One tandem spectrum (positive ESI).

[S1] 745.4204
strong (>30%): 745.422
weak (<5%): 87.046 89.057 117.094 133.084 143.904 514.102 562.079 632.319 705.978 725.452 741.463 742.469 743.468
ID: Best ion formula, uncertain: C32H66NaO17+. A better scan would help confirm this. It comes off at 3.1 min.

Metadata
Organism or sample type: Homo sapiens
Instrument: maXis impact HD
Sample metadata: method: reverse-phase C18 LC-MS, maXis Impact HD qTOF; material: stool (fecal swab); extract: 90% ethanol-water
Project: American Gut Phase 1 - Metabolomics
